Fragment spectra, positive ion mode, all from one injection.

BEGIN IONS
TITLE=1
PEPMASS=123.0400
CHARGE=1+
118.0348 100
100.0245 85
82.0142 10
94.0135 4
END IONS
Probably not a sample metabolite as such: magnesium adduct ion, MgC4H7N2O+. Observed at 1257 s. Collision energy 35.

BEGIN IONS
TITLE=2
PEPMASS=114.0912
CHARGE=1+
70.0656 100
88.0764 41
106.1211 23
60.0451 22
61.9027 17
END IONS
Ion C6H12NO+, likely [M+H]+ of C6H11NO; structure open. Observed at 1264 s. Collision energy 35.
Peak assignments: 88.0764 = C4H10NO+ loss of C2H2; 70.0656 = C4H8N+ loss of C2H4O; 60.0451 = C2H6NO+ loss of C4H6
Candidates for C6H11NO [M+H]+, with the chance of each: 2,4,5-trimethyl-2,5-dihydro-1,3-oxazole, CC1=NC(C)OC1C (26%); none of these (74%)

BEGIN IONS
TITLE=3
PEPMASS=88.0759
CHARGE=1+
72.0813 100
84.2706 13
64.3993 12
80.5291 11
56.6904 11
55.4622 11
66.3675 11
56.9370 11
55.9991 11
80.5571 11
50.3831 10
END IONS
The ion is C4H10NO+. This scan alone may not settle the call. Some main peaks are unassigned, so the spectrum may be mixed. Observed at 1278 s. Collision energy 35.

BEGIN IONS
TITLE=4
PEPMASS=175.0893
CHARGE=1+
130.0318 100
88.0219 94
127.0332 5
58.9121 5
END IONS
Tentatively N,N-dimethylmorpholine-4-carbothioamide, CN(C)C(=S)N1CCOCC1 (C7H14N2OS, [M+H]+). This scan alone may not settle the call. Observed at 1271 s. Collision energy 35.
Peak assignments: 130.0318 = C5H8NOS+ loss of C2H7N; 127.0332 = C5H7N2S+ loss of C2H8O; 88.0219 = C3H6NS+ loss of C4H9NO
Candidates for C7H14N2OS [M+H]+, with the chance of each: N,N-dimethylmorpholine-4-carbothioamide, CN(C)C(=S)N1CCOCC1 (55%); none of these (45%)

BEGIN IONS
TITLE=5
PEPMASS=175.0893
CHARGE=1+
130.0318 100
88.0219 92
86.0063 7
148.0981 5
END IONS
Tentatively N,N-dimethylmorpholine-4-carbothioamide, CN(C)C(=S)N1CCOCC1 (C7H14N2OS, [M+H]+). Observed at 1243 s. Collision energy 35.
Peak assignments: 130.0318 = C5H8NOS+ loss of C2H7N; 88.0219 = C3H6NS+ loss of C4H9NO; 86.0063 = C3H4NS+ loss of C4H11NO
Candidates for C7H14N2OS [M+H]+, with the chance of each: N,N-dimethylmorpholine-4-carbothioamide, CN(C)C(=S)N1CCOCC1 (59%); none of these (41%)

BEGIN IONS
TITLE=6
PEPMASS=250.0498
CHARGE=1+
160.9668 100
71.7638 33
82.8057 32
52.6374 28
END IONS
The ion is C7H17KNO4S+. Another ion of the same compound would help confirm this. Observed at 1264 s. Collision energy 35.
Peak assignments: 160.9668 = C3H6KO3S+ loss of C4H11NO

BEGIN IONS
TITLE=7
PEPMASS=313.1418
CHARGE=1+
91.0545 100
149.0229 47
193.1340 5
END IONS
[M+H]+ of C19H20O4; probably Benzyl butyl phthalate, CCCCOC(=O)c1ccccc1C(=O)OCc1ccccc1 or a near isomer. Likely class: Benzene and substituted derivatives. Observed at 1278 s. Collision energy 35.
Peak assignments: 149.0229 = C8H5O3+ loss of C11H16O; 91.0545 = C7H7+
Candidates for C19H20O4 [M+H]+, with the chance of each: Benzyl butyl phthalate, CCCCOC(=O)c1ccccc1C(=O)OCc1ccccc1 (86%); none of these (14%)

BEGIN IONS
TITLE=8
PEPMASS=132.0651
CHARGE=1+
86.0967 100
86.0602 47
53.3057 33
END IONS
Ion C5H10NO3+, likely [M+H]+ of C5H9NO3; structure open. Some main peaks are unassigned, so the spectrum may be mixed. Observed at 1247 s. Collision energy 35.

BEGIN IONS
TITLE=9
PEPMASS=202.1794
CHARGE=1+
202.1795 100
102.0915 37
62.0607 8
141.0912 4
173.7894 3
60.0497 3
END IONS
[M+H]+ of C11H23NO2, probably 4-Hydroxy-1-(2-hydroxyethyl)-2,2,6,6-tetramethylpiperidine, CC1(C)CC(O)CC(C)(C)N1CCO. Observed at 1268 s. Collision energy 35.
Peak assignments: 202.1795 = C11H24NO2+ (precursor); 102.0915 = C5H12NO+ loss of C6H12O; 62.0607 = C2H8NO+ loss of C9H16O
Candidates for C11H23NO2 [M+H]+, with the chance of each: 4-Hydroxy-1-(2-hydroxyethyl)-2,2,6,6-tetramethylpiperidine, CC1(C)CC(O)CC(C)(C)N1CCO (77%); none of these (23%)

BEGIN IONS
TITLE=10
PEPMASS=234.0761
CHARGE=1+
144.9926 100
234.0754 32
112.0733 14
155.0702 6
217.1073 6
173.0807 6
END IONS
Tentatively C[N+](C)(CCO)CCCS(=O)(=O)[O-] (C7H17NO4S, [M+Na]+). Likely class: Organic sulfonic acids and derivatives. Observed at 1264 s. Collision energy 35.
Peak assignments: 234.0754 = C7H17NNaO4S+ (precursor); 144.9926 = C3H6NaO3S+ loss of C4H11NO; 112.0733 = C4H11NNaO+ loss of C3H6O3S
Candidates for C7H17NO4S [M+Na]+, with the chance of each: C[N+](C)(CCO)CCCS(=O)(=O)[O-] (58%); none of these (42%)

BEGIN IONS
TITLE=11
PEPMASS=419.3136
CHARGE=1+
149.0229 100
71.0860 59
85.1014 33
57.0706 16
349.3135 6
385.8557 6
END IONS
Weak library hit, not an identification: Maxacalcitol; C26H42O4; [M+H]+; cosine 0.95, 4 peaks. Ranked ion formulas (unconfirmed): C26H43O4+ 0.86. Under C26H43O4+: main product ions: 149.0229 C8H5O3+, 85.1014 C6H13+, 71.0860 C5H11+, 57.0706 C4H9+. Observed at 1261 s. Collision energy 35.

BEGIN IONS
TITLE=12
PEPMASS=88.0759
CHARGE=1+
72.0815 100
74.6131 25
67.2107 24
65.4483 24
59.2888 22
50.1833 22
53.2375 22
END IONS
The ion is C4H10NO+. This scan alone may not settle the call. Some main peaks are unassigned, so the spectrum may be mixed. Observed at 1253 s. Collision energy 35.

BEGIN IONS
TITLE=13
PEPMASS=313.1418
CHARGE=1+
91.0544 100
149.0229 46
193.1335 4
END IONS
[M+H]+ of C19H20O4; probably Benzyl butyl phthalate, CCCCOC(=O)c1ccccc1C(=O)OCc1ccccc1 or a near isomer. Likely class: Benzene and substituted derivatives. Observed at 1253 s. Collision energy 35.
Peak assignments: 149.0229 = C8H5O3+ loss of C11H16O; 91.0544 = C7H7+
Candidates for C19H20O4 [M+H]+, with the chance of each: Benzyl butyl phthalate, CCCCOC(=O)c1ccccc1C(=O)OCc1ccccc1 (86%); none of these (14%)

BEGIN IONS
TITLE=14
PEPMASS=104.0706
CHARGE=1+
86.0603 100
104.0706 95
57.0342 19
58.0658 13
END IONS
Tentatively 3-aminoisobutanoic acid, CC(CN)C(=O)O (C4H9NO2, [M+H]+). Observed at 1267 s. Collision energy 35.
Peak assignments: 104.0706 = C4H10NO2+ (precursor); 86.0603 = C4H8NO+ loss of H2O; 58.0658 = C3H8N+ loss of CH2O2; 57.0342 = C3H5O+ loss of CH5NO
Candidates for C4H9NO2 [M+H]+, with the chance of each: 3-aminoisobutanoic acid, CC(CN)C(=O)O (62%); none of these (38%)

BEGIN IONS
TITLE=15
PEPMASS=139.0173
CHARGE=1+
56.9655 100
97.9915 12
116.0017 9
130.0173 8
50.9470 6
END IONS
Probably not a sample metabolite as such: calcium adduct ion, CaC4H7N2O+. This scan alone may not settle the call. Observed at 1257 s. Collision energy 35.

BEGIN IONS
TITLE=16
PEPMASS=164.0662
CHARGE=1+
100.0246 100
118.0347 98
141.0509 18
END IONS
Probably not a sample metabolite as such: magnesium adduct ion, MgC6H10N3O+. Observed at 1257 s. Collision energy 35.

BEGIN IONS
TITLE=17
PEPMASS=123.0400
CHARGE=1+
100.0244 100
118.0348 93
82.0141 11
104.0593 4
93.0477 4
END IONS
Probably not a sample metabolite as such: magnesium adduct ion, MgC4H7N2O+. Observed at 1281 s. Collision energy 35.

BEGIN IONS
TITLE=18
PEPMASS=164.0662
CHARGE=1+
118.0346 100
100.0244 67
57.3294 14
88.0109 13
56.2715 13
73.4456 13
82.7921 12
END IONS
Probably not a sample metabolite as such: magnesium adduct ion, MgC6H10N3O+. This scan alone may not settle the call. Observed at 1281 s. Collision energy 35.

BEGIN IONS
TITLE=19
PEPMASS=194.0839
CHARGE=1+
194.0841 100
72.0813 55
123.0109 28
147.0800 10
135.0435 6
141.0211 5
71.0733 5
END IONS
Tentative composition C7H16NO3S+. Observed at 1260 s. Collision energy 35.
Peak assignments: 194.0841 = C7H16NO3S+ (precursor); 123.0109 = C3H7O3S+ loss of C4H9N; 72.0813 = C4H10N+ loss of C3H6O3S

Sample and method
Source: Mus musculus
Mass spectrometer: Thermo Q Exactive Orbitrap
Study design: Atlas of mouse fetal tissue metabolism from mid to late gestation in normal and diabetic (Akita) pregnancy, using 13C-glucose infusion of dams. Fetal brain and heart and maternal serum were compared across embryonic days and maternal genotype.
Treatment: 13C-glucose infusion of dam for 3 hours
Health: normal pregnancy (euglycemic)
Genotype: wild type dam
Time: embryonic day 12
Material: fetal brain
Project: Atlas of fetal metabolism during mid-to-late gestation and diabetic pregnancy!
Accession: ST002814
